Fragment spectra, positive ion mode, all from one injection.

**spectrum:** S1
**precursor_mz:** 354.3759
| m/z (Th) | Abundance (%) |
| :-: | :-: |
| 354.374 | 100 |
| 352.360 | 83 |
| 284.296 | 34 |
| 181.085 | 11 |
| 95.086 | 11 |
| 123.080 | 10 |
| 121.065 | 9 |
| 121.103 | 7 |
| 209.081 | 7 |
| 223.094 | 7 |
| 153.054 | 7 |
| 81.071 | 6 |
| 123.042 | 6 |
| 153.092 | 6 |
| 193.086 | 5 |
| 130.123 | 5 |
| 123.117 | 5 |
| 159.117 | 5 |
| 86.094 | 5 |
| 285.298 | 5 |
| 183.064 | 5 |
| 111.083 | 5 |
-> Tentative composition C23H48NO+. Observed at 10.0 min.

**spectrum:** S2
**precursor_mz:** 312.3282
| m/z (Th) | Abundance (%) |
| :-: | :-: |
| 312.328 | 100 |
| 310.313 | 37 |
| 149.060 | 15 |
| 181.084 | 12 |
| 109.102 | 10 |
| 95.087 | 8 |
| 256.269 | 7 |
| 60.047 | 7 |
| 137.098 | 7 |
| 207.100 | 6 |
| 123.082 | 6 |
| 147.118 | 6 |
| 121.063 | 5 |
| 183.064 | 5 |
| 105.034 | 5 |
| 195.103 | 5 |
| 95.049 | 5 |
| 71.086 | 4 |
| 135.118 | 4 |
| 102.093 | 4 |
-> Tentative composition C20H42NO+. This scan alone may not settle the call. Observed at 10.0 min.

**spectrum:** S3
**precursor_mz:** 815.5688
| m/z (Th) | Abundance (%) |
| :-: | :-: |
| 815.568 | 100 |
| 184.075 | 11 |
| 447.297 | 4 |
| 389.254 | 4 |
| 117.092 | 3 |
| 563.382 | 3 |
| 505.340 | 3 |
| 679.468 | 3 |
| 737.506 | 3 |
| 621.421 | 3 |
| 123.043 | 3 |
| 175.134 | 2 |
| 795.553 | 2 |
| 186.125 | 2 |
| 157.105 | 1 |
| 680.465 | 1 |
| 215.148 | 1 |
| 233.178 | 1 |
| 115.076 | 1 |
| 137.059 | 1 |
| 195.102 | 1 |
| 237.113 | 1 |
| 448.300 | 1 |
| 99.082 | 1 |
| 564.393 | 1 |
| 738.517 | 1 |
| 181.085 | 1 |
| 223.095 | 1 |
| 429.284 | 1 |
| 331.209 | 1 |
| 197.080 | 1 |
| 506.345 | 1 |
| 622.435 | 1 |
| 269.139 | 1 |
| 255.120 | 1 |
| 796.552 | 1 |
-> By mass alone: 117.092 C6H13O2+, 115.076 C6H11O2+. Observed at 9.6 min.

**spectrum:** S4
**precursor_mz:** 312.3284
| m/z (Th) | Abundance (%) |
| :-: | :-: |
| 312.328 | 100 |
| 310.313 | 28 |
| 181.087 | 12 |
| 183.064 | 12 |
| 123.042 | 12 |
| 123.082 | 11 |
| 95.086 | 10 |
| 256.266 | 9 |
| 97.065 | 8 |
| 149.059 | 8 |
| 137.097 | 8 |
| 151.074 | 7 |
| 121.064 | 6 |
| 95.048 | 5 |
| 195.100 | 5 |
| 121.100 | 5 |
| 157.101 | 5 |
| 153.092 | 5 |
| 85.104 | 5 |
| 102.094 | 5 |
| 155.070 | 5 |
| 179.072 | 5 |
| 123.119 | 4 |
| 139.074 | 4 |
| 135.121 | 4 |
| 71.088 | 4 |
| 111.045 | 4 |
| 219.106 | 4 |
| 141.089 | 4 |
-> Tentative composition C20H42NO+. This scan alone may not settle the call. Observed at 10.5 min.

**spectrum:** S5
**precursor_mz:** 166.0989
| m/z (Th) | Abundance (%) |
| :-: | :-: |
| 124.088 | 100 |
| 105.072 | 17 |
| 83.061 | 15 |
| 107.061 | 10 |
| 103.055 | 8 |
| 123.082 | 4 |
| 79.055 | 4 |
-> Ion C8H12N3O+, likely [M+H]+ of C8H11N3O; structure open. Observed at 9.6 min.

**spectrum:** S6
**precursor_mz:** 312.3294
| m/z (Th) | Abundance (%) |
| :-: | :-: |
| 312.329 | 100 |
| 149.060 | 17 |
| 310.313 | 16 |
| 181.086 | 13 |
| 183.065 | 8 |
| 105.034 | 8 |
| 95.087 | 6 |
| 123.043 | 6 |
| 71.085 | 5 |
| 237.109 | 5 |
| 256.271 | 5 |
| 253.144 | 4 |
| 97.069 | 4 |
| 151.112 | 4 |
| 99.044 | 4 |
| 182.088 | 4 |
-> By mass alone: 95.087 C7H11+, 71.085 C5H11+. Observed at 9.5 min.

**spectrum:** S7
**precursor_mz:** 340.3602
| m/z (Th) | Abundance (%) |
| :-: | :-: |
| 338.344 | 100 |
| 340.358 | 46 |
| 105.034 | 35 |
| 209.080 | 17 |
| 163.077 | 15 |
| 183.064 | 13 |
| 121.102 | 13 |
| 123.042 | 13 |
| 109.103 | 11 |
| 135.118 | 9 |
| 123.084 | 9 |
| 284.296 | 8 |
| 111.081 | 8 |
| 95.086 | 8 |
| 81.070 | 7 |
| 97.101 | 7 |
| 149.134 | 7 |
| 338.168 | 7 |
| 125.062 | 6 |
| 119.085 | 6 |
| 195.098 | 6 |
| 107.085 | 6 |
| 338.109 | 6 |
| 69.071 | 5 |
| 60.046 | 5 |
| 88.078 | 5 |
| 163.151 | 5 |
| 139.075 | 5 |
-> By mass alone: 121.102 C9H13+, 119.085 C9H11+, 111.081 C7H11O+, 107.085 C8H11+, 97.101 C7H13+, 95.086 C7H11+, 81.070 C6H9+. Observed at 10.1 min.

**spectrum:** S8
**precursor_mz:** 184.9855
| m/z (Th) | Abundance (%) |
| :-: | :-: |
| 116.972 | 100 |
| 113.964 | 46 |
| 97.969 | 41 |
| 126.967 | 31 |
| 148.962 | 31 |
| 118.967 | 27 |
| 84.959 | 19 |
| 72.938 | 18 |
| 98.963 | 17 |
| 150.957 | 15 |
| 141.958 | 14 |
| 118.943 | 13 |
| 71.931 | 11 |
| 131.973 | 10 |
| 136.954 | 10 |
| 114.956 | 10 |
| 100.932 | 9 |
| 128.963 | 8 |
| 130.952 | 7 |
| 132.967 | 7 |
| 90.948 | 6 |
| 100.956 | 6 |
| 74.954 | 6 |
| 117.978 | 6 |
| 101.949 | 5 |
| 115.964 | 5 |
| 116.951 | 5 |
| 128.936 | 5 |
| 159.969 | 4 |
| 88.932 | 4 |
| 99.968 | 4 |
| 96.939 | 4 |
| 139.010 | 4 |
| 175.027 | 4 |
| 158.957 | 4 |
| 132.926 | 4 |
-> Reads as inorganic or metal-containing ion. Observed at 12.2 min.

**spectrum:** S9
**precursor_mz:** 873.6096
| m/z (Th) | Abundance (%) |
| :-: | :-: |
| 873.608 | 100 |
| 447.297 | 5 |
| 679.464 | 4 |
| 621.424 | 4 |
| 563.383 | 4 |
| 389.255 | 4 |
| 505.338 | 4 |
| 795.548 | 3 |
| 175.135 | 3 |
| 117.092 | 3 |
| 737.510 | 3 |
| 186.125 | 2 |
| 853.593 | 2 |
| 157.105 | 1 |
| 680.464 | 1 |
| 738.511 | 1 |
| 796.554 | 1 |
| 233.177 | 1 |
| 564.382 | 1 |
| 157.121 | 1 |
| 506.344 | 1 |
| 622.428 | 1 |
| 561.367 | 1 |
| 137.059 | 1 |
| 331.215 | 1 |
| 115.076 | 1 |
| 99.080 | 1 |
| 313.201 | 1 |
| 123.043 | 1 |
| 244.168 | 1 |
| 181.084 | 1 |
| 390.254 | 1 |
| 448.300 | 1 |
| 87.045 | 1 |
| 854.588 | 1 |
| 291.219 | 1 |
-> By mass alone: 117.092 C6H13O2+, 115.076 C6H11O2+, 87.045 C4H7O2+. Observed at 10.0 min.

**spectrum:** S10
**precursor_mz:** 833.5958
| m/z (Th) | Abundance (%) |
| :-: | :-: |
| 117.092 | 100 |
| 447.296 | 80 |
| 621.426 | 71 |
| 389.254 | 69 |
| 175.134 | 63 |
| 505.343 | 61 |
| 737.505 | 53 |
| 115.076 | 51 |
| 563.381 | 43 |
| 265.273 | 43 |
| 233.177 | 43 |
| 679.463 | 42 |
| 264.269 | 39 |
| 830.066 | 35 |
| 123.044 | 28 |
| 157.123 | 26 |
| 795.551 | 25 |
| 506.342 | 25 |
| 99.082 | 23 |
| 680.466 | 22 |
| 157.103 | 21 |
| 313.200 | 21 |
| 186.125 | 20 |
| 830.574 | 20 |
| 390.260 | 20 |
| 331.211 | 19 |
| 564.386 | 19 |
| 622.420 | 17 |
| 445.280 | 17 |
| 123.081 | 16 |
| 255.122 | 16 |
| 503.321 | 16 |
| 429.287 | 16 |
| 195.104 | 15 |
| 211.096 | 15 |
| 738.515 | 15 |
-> By mass alone: 157.123 C9H17O2+, 123.081 C8H11O+, 117.092 C6H13O2+, 115.076 C6H11O2+, 99.082 C6H11O+. Observed at 9.9 min.

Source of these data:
Species: Homo sapiens
MS platform: maXis
This injection: material: infant stool; clinical group: preterm infant; method: C18 RP-UHPLC, positive mode, Bruker maXis
Data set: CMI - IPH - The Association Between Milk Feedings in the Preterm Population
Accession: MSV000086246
